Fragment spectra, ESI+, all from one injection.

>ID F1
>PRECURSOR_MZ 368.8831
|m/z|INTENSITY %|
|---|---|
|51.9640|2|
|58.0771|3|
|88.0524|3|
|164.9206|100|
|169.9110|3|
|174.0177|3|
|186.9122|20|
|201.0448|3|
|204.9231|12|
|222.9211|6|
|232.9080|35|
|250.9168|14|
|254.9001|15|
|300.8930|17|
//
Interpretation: Reads as inorganic or metal-containing ion. Confidence 0.80. Observed at 1.8 min.

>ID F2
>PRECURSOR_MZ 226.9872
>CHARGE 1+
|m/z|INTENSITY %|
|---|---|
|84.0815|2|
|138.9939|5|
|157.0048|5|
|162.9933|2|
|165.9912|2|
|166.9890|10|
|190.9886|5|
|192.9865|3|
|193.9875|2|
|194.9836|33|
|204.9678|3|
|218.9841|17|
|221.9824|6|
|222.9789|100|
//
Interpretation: Reads as inorganic or metal-containing ion. Confidence 0.65. Observed at 1.7 min.

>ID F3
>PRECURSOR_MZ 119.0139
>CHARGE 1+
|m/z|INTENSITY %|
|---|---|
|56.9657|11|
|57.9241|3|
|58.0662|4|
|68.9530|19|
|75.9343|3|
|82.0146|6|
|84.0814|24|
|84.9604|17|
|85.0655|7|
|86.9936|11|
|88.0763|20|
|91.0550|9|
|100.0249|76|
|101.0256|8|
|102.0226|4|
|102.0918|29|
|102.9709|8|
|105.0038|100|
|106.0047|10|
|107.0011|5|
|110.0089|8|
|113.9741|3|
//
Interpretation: No annotation. Observed at 1.8 min.

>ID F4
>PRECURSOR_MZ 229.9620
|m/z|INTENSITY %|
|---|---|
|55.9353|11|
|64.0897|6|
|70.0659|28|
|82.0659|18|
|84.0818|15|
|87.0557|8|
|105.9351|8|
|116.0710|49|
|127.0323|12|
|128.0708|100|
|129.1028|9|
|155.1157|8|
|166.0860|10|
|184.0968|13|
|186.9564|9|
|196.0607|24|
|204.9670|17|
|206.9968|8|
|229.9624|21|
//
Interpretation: Not annotated. Observed at 2.3 min.

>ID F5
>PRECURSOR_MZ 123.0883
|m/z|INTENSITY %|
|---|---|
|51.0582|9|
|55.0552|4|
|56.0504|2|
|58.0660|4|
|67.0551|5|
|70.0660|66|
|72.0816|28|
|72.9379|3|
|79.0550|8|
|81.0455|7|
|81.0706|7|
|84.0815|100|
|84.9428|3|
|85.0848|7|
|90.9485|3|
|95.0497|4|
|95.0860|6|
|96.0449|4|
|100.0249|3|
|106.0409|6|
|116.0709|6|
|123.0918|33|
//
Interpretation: Fragments with one fitting formula: 84.0815 C5H10N+, 72.0816 C4H10N+. Observed at 1.9 min.

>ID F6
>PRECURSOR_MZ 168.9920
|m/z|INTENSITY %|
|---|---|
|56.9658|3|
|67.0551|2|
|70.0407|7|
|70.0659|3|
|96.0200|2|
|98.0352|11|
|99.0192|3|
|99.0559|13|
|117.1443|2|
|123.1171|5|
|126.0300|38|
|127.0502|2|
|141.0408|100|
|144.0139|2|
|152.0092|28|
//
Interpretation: Not annotated. Observed at 2.3 min.

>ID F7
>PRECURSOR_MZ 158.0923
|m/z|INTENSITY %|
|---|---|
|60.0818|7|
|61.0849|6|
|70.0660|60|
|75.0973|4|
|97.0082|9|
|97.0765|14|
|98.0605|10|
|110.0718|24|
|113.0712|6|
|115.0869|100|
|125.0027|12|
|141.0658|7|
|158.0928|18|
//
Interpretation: Ion formula C6H12N3O2+; adduct and structure open. Confidence 1.00. Observed at 1.9 min.
Fragment ions: 60.0818 C3H10N+ loss of C3H2N2O2; 70.0660 C4H8N+ loss of C2H4N2O2; 97.0765 C5H9N2+ loss of CH3NO2; 98.0605 C5H8NO+ loss of CH4N2O; 110.0718 C5H8N3+ loss of CH4O2; 113.0712 C5H9N2O+ loss of CH3NO; 115.0869 C5H11N2O+ loss of HNCO; 141.0658 C6H9N2O2+ loss of NH3; 158.0928 C6H12N3O2+ precursor
Ranked candidates: Citrulline, NC(=O)NCCCC(N)C(=O)O as [M+H-H2O]+ 24%; 4,6-dimethyl-1,2,5-triazepane-3,7-dione, CC1NC(C)C(O)=NN=C1O as [M+H]+ 6%; (2-oxopiperidin-3-yl)urea, NC(=O)NC1CCCNC1=O as [M+H]+ 6%; none of these 64%

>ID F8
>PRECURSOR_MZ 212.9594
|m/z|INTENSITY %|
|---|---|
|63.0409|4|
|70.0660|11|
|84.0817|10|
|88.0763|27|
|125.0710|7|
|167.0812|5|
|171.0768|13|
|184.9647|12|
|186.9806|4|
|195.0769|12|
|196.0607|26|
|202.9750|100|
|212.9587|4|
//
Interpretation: Precursor loses CO to 184.9647. Observed at 2.3 min.

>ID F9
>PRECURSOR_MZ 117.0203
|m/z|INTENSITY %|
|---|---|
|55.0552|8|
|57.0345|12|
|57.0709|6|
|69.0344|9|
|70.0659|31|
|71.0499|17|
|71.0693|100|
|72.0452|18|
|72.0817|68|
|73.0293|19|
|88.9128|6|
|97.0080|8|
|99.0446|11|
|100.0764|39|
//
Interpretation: Unknown. Observed at 2.2 min.

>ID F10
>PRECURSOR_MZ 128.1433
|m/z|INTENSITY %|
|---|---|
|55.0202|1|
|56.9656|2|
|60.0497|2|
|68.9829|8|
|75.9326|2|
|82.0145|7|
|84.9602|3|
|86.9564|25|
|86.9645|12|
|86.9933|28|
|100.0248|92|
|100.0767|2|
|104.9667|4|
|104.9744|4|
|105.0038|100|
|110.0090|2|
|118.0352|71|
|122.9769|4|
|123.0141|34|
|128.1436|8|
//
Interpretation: Ion formula probably C8H18N+. Much of the strong signal is not assigned to this ion. Observed at 1.7 min.

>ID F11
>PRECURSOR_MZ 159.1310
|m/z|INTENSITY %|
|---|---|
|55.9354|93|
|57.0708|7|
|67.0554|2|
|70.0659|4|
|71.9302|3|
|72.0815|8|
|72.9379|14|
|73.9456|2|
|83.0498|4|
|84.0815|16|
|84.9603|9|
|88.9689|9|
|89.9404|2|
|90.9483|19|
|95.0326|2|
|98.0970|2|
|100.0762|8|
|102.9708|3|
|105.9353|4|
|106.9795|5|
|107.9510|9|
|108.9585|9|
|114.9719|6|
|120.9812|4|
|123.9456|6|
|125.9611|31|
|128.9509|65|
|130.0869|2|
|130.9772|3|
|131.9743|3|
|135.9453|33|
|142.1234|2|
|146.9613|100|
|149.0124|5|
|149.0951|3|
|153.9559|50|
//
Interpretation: No annotation. Observed at 1.7 min.

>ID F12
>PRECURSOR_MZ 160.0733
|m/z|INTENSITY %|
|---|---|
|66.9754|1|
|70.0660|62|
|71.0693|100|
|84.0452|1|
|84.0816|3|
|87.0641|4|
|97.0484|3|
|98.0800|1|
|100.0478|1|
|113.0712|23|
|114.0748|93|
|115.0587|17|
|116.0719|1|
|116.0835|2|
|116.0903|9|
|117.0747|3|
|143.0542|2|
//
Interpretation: Ion formula probably C8H11NNaO+. Another ion of the same compound would help confirm this. Much of the strong signal is not assigned to this ion. Observed at 1.9 min.

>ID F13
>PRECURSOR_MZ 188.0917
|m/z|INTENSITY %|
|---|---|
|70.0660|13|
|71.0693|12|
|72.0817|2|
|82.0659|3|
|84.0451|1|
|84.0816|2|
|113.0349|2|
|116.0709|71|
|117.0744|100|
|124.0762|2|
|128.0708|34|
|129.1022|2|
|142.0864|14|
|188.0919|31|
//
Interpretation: Ion C8H14NO4+, likely [M+H]+ of C8H13NO4; structure open. Class: Carboxylic acids and derivatives. Confidence 0.95. Observed at 2.4 min.
Fragment ions: 70.0660 C4H8N+; 116.0709 C5H10NO2+ loss of C3H4O2; 128.0708 C6H10NO2+ loss of C2H4O2; 142.0864 C7H12NO2+ loss of CH2O2; 188.0919 C8H14NO4+ precursor
Ranked candidates for C8H13NO4 [M+H]+: 1-(2-carboxyethyl)pyrrolidine-2-carboxylic acid, O=C(O)CCN1CCCC1C(=O)O 45%; 6-(carboxymethyl)piperidine-2-carboxylic acid, O=C(O)CC1CCCC(C(=O)O)N1 3%; none of these 52%

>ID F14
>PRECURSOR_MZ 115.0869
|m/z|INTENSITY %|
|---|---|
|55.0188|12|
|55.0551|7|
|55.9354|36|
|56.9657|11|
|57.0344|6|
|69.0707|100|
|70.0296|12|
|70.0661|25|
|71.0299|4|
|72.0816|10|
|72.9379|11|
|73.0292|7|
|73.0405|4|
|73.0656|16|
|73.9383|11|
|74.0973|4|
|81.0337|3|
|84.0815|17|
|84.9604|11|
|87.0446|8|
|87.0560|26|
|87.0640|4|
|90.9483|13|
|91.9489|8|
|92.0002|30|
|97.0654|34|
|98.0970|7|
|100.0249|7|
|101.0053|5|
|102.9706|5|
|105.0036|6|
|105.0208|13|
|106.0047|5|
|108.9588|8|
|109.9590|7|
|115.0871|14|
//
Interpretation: Ion formula probably C5H11N2O+. Observed at 1.6 min.

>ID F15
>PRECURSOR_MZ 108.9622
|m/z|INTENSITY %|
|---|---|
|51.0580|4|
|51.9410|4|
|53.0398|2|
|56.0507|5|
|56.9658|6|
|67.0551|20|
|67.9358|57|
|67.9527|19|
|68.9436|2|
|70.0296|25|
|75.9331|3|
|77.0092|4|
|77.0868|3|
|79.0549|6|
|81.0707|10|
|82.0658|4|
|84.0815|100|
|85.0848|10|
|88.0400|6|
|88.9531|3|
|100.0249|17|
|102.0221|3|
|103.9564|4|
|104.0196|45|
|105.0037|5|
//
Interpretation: No confident match or formula. Observed at 1.7 min.

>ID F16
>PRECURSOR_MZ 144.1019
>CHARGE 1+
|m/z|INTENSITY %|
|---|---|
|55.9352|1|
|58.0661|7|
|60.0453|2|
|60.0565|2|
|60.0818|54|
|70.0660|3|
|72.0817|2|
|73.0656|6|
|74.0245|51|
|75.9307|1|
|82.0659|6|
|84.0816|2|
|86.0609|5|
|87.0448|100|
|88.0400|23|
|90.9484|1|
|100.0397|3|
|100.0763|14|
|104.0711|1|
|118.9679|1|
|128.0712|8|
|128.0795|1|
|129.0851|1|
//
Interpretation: Ion formula C7H14NO2+; adduct and structure open. This scan alone may not settle the call. Confidence 0.93. Observed at 2.1 min.
Fragment ions: 58.0661 C3H8N+ loss of C4H6O2; 60.0818 C3H10N+ loss of C4H4O2; 73.0656 C4H9O+ loss of C3H5NO; 74.0245 C2H4NO2+ loss of C5H10; 82.0659 C5H8N+ loss of C2H6O2; 86.0609 C4H8NO+ loss of C3H6O; 87.0448 C4H7O2+ loss of C3H7N; 88.0400 C3H6NO2+ loss of C4H8; 100.0763 C5H10NO+ loss of C2H4O; 128.0712 C6H10NO2+ loss of CH4

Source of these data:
MS platform: Q Exactive
Method: iterative inclusion list acquisition
Material: sewage sludge
Data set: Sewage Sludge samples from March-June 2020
